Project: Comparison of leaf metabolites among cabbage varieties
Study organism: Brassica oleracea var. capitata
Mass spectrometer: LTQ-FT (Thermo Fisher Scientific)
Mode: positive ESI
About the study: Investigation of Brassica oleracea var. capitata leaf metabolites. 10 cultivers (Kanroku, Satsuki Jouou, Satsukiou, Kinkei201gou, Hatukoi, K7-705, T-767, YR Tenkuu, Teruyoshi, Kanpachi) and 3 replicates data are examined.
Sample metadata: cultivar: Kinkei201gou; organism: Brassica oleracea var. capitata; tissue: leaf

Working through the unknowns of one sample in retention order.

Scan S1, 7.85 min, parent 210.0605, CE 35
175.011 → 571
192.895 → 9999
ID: Likely inorganic or metal-containing ion. This scan alone may not settle the call. Confidence 0.78.

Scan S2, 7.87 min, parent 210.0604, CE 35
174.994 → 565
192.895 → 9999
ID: Likely inorganic or metal-containing ion. This scan alone may not settle the call. Confidence 0.78.

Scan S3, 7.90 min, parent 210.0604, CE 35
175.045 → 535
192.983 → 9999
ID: Likely inorganic or metal-containing ion. This scan alone may not settle the call. Confidence 0.78.

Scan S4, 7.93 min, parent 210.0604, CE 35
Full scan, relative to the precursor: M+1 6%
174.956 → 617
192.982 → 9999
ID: Likely inorganic or metal-containing ion. This scan alone may not settle the call. Confidence 0.78.

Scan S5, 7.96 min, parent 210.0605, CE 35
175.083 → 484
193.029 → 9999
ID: Likely inorganic or metal-containing ion. This scan alone may not settle the call. Confidence 0.78.

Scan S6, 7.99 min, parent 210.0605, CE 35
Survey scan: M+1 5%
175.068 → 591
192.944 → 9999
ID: Likely inorganic or metal-containing ion. This scan alone may not settle the call. Confidence 0.78.

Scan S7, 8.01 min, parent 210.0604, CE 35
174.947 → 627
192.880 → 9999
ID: Likely inorganic or metal-containing ion. This scan alone may not settle the call. Confidence 0.78.

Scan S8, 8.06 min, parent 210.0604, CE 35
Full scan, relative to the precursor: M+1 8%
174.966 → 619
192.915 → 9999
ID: Likely inorganic or metal-containing ion. This scan alone may not settle the call. Confidence 0.78.

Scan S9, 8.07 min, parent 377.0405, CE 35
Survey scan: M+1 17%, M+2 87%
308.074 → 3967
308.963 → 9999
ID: Likely inorganic or metal-containing ion. This scan alone may not settle the call. Confidence 0.78.

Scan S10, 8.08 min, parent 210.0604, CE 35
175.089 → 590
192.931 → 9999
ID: Likely inorganic or metal-containing ion. This scan alone may not settle the call. Confidence 0.78.

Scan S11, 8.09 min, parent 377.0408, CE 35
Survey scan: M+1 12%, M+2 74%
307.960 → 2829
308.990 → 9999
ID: Likely inorganic or metal-containing ion. This scan alone may not settle the call. Confidence 0.78.

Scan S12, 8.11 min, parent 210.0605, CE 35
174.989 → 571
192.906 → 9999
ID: Likely inorganic or metal-containing ion. This scan alone may not settle the call. Confidence 0.78.

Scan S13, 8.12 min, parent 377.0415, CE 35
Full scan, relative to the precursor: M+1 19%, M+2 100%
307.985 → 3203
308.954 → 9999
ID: Likely inorganic or metal-containing ion. This scan alone may not settle the call. Confidence 0.78.

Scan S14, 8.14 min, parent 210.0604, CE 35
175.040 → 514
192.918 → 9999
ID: Likely inorganic or metal-containing ion. This scan alone may not settle the call. Confidence 0.78.

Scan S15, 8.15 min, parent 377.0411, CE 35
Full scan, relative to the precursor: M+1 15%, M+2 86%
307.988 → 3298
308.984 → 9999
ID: Likely inorganic or metal-containing ion. This scan alone may not settle the call. Confidence 0.78.

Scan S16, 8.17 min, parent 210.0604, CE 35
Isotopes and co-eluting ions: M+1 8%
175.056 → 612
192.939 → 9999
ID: Likely inorganic or metal-containing ion. This scan alone may not settle the call. Confidence 0.78.

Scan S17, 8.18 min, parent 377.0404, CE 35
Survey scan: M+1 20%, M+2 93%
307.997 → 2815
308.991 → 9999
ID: Likely inorganic or metal-containing ion. This scan alone may not settle the call. Confidence 0.78.

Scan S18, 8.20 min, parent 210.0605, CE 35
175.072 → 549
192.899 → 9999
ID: Likely inorganic or metal-containing ion. This scan alone may not settle the call. Confidence 0.78.

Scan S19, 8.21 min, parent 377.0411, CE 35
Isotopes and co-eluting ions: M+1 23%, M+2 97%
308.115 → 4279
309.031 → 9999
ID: Likely inorganic or metal-containing ion. This scan alone may not settle the call. Confidence 0.78.

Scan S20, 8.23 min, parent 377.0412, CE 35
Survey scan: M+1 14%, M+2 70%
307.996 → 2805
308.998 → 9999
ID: Likely inorganic or metal-containing ion. This scan alone may not settle the call. Confidence 0.78.

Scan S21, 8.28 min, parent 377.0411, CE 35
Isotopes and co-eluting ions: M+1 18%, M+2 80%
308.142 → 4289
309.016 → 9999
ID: Likely inorganic or metal-containing ion. This scan alone may not settle the call. Confidence 0.78.

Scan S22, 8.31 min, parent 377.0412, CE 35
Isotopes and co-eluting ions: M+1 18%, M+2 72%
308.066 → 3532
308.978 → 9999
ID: Likely inorganic or metal-containing ion. This scan alone may not settle the call. Confidence 0.78.

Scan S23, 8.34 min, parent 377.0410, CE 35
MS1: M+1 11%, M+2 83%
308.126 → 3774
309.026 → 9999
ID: Likely inorganic or metal-containing ion. This scan alone may not settle the call. Confidence 0.78.

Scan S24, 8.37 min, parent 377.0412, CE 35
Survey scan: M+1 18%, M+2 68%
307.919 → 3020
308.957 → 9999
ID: Likely inorganic or metal-containing ion. This scan alone may not settle the call. Confidence 0.78.

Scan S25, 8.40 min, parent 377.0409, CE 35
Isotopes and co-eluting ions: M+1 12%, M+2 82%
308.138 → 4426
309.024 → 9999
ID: Likely inorganic or metal-containing ion. This scan alone may not settle the call. Confidence 0.78.
